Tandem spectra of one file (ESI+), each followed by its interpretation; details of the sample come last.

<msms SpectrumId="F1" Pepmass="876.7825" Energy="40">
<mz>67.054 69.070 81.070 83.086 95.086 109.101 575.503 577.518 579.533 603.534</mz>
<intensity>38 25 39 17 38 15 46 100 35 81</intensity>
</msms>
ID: Low-mass fragments fit 109.101 C8H13+, 95.086 C7H11+, 83.086 C6H11+, 81.070 C6H9+, 69.070 C5H9+, 67.054 C5H7+. The spectrum may be mixed. Retention time: 16.5 min.

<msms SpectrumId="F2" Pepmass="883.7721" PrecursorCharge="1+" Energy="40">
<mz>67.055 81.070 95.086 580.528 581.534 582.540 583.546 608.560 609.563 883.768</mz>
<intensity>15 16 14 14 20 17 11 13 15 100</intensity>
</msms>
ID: Low-mass fragments fit 95.086 C7H11+, 81.070 C6H9+, 67.055 C5H7+. Retention time: 16.6 min.

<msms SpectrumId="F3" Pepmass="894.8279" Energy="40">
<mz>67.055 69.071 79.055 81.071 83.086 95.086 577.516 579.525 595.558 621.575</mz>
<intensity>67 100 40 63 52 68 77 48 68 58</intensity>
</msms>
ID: Ion formula probably C56H110NO6+. What was isolated is the M+2 isotope of that ion. Confidence 0.84. The spectrum may be mixed. Retention time: 16.6 min.

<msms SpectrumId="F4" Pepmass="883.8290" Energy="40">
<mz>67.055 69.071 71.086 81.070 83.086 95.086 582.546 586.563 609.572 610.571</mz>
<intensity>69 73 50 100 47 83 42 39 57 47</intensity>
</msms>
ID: Low-mass fragments fit 95.086 C7H11+, 83.086 C6H11+, 81.070 C6H9+, 71.086 C5H11+, 69.071 C5H9+, 67.055 C5H7+. The spectrum may be mixed. Retention time: 16.7 min.

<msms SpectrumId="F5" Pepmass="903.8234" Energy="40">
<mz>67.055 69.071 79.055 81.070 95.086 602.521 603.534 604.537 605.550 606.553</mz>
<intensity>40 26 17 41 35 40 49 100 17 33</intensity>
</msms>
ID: Ion formula C57H108NO6+; adduct and structure open. What was isolated is the M+1 isotope of that ion. Confidence 0.96. Retention time: 16.7 min.

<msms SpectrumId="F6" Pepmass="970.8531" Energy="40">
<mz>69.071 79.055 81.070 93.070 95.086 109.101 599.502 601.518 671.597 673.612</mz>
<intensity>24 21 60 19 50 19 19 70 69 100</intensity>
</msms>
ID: Low-mass fragments fit 109.101 C8H13+, 95.086 C7H11+, 93.070 C7H9+, 81.070 C6H9+, 79.055 C6H7+, 69.071 C5H9+. The spectrum may be mixed. Retention time: 16.8 min.

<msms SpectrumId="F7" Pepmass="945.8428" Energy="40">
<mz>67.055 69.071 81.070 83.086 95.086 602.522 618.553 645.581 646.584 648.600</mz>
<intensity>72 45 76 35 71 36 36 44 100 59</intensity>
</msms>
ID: Low-mass fragments fit 95.086 C7H11+, 83.086 C6H11+, 81.070 C6H9+, 69.071 C5H9+, 67.055 C5H7+. The spectrum may be mixed. Retention time: 16.7 min.

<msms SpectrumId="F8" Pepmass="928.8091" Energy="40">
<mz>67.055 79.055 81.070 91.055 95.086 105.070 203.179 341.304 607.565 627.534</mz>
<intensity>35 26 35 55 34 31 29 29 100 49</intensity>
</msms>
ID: Low-mass fragments fit 105.070 C8H9+, 95.086 C7H11+, 91.055 C7H7+, 81.070 C6H9+, 79.055 C6H7+, 67.055 C5H7+. Possible markers: 91.055 (benzyl or tropylium). The spectrum may be mixed. Retention time: 16.6 min.

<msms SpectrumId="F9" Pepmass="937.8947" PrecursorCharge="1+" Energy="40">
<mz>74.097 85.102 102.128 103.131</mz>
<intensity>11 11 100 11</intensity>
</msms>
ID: Ion formula probably C58H117N2O6+. Another ion of the same compound would help confirm this. Confidence 0.76. Retention time: 16.6 min.
Peak formulas, by exact mass: 102.128 C6H16N+; 85.102 C6H13+; 74.097 C4H12N+

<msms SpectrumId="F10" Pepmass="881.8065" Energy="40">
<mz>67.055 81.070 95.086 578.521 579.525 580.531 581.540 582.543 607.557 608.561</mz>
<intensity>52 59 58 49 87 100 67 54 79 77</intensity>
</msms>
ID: Low-mass fragments fit 95.086 C7H11+, 81.070 C6H9+, 67.055 C5H7+. The spectrum may be mixed. Retention time: 16.7 min.

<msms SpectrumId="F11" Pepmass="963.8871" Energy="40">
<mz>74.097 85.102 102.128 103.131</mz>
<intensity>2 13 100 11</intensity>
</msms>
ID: Low-mass fragments fit 102.128 C6H16N+, 85.102 C6H13+. The spectrum may be mixed. Retention time: 16.6 min.

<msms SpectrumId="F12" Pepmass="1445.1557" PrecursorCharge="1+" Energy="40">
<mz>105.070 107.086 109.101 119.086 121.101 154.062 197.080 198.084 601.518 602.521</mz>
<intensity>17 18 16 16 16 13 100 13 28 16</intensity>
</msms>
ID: Low-mass fragments fit 121.101 C9H13+, 119.086 C9H11+, 109.101 C8H13+, 107.086 C8H11+, 105.070 C8H9+. Retention time: 16.8 min.

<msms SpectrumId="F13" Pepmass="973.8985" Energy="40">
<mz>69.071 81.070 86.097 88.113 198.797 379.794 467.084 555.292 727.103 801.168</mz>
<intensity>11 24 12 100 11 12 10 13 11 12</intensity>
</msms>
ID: Ion formula probably C62H118NO6+. What was isolated is the M+1 isotope of that ion. Confidence 0.77. Retention time: 16.7 min.

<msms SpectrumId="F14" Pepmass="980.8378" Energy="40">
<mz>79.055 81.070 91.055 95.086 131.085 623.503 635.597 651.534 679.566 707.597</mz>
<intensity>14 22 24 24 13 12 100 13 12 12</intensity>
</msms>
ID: Low-mass fragments fit 131.085 C10H11+, 95.086 C7H11+, 91.055 C7H7+, 81.070 C6H9+, 79.055 C6H7+. Possible markers: 91.055 (benzyl or tropylium). The spectrum may be mixed. Retention time: 16.8 min.

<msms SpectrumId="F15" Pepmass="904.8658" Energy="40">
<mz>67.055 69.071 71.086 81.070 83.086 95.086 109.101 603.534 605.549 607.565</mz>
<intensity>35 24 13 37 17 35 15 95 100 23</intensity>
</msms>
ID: Low-mass fragments fit 109.101 C8H13+, 95.086 C7H11+, 83.086 C6H11+, 81.070 C6H9+, 71.086 C5H11+, 69.071 C5H9+, 67.055 C5H7+. The spectrum may be mixed. Retention time: 16.8 min.

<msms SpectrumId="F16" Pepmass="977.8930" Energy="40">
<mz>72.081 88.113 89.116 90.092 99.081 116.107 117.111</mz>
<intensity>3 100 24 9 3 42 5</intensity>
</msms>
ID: Low-mass fragments fit 90.092 C4H12NO+, 88.113 C5H14N+. The spectrum may be mixed. Retention time: 16.6 min.

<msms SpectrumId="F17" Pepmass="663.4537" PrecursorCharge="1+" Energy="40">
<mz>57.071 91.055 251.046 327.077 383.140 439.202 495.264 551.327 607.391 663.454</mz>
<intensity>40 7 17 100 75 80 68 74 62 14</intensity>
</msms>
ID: Low-mass fragments fit 91.055 C7H7+, 57.071 C4H9+. Retention time: 16.6 min.

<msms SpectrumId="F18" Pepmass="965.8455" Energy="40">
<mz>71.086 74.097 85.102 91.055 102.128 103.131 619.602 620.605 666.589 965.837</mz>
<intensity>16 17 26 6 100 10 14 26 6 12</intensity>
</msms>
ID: Low-mass fragments fit 102.128 C6H16N+, 91.055 C7H7+, 85.102 C6H13+, 74.097 C4H12N+, 71.086 C5H11+. The spectrum may be mixed. Retention time: 16.9 min.

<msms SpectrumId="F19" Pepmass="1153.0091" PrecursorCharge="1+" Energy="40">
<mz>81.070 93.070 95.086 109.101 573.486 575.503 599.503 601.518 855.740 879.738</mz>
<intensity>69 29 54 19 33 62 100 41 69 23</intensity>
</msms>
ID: Ion formula probably C73H134NO8+. Confidence 0.67. Retention time: 16.7 min.
Peak formulas, by exact mass: 879.738 C56H97NO6+•; 855.740 C54H97NO6+•; 109.101 C8H13+; 95.086 C7H11+; 93.070 C7H9+; 81.070 C6H9+

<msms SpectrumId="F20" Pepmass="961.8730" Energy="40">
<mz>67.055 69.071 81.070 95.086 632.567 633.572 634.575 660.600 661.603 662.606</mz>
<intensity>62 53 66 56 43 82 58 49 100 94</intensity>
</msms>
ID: Low-mass fragments fit 95.086 C7H11+, 81.070 C6H9+, 69.071 C5H9+, 67.055 C5H7+. The spectrum may be mixed. Retention time: 16.8 min.

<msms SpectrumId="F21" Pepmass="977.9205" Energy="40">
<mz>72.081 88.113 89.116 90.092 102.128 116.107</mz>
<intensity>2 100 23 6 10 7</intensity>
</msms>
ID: Ion formula probably C61H121N2O6+. Another ion of the same compound would help confirm this. Confidence 0.73. The spectrum may be mixed. Retention time: 16.7 min.
Peak formulas, by exact mass: 116.107 C6H14NO+; 102.128 C6H16N+; 90.092 C4H12NO+; 88.113 C5H14N+

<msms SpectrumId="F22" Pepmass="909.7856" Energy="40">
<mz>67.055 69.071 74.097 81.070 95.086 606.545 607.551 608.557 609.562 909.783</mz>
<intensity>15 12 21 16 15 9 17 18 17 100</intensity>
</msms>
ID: Low-mass fragments fit 95.086 C7H11+, 81.070 C6H9+, 74.097 C4H12N+, 69.071 C5H9+, 67.055 C5H7+. Retention time: 16.6 min.

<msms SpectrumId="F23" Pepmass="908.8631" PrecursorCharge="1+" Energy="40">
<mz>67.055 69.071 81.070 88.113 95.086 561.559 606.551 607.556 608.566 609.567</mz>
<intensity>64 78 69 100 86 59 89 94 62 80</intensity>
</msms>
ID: Ion formula probably C57H114NO6+. Likely class: Glycerolipids. Confidence 0.83. Retention time: 16.8 min.
Peak formulas, by exact mass: 608.566 C38H74NO4+; 95.086 C7H11+; 81.070 C6H9+; 69.071 C5H9+; 67.055 C5H7+

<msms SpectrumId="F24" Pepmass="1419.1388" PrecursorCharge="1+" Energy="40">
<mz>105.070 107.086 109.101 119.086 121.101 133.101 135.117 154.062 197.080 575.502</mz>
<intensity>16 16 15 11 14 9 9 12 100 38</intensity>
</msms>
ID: Low-mass fragments fit 135.117 C10H15+, 133.101 C10H13+, 121.101 C9H13+, 119.086 C9H11+, 109.101 C8H13+, 107.086 C8H11+, 105.070 C8H9+. Retention time: 16.8 min.

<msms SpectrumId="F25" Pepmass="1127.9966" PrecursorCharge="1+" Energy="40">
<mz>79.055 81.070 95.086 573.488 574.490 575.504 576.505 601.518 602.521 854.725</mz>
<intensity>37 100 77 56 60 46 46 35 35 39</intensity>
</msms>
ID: Low-mass fragments fit 95.086 C7H11+, 81.070 C6H9+, 79.055 C6H7+. Retention time: 16.7 min.

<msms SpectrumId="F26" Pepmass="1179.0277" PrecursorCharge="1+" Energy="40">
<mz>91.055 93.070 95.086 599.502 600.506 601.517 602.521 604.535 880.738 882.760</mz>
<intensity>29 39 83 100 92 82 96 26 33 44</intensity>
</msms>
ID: Low-mass fragments fit 95.086 C7H11+, 93.070 C7H9+, 91.055 C7H7+. Possible markers: 91.055 (benzyl or tropylium). Retention time: 16.8 min.

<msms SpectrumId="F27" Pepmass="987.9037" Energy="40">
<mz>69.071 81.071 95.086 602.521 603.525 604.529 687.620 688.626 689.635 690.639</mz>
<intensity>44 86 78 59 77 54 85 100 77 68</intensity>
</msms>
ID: Ion formula probably C62H119N2O6+. Another ion of the same compound would help confirm this. Confidence 0.90. Retention time: 16.9 min.
Peak formulas, by exact mass: 690.639 C44H84NO4+; 689.635 C44H83NO4+•; 688.626 C44H82NO4+; 687.620 C44H81NO4+•; 604.529 C38H70NO4+; 603.525 C38H69NO4+•; 95.086 C7H11+; 81.071 C6H9+; 69.071 C5H9+

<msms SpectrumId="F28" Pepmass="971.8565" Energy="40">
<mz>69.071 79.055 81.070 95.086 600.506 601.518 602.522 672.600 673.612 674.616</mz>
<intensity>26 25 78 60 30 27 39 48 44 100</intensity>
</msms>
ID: Low-mass fragments fit 95.086 C7H11+, 81.070 C6H9+, 79.055 C6H7+, 69.071 C5H9+. The spectrum may be mixed. Retention time: 16.8 min.

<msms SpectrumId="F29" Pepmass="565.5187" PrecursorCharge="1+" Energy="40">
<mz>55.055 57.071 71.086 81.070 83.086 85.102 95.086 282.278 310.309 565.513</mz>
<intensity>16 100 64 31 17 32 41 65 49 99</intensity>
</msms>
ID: Low-mass fragments fit 95.086 C7H11+, 85.102 C6H13+, 83.086 C6H11+, 81.070 C6H9+, 71.086 C5H11+, 57.071 C4H9+, 55.055 C4H7+. Retention time: 16.5 min.

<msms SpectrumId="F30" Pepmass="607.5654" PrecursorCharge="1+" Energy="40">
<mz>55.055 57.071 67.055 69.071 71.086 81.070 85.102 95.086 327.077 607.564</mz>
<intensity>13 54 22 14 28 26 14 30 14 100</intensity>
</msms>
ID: Ion C39H75O4+, likely [M+H-H2O]+ of C39H76O5; structure open. Confidence 0.86. Retention time: 16.7 min.
Peak formulas, by exact mass: 607.564 C39H75O4+ (precursor); 95.086 C7H11+; 85.102 C6H13+; 81.070 C6H9+; 71.086 C5H11+; 69.071 C5H9+; 67.055 C5H7+; 57.071 C4H9+; 55.055 C4H7+

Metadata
Organism: Mus musculus
Instrument: Thermo Q Exactive Plus Orbitrap
Study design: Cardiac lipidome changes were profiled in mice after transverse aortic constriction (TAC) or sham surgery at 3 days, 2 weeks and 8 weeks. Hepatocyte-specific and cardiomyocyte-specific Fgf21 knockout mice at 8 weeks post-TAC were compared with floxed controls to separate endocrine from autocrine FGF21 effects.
Method: positive ion mode, reversed phase C18
Material: heart
Treatment: sham surgery (control)
Genotype: Fgf21 floxed control (wild type)
Time: 2 weeks post-surgery
Dataset: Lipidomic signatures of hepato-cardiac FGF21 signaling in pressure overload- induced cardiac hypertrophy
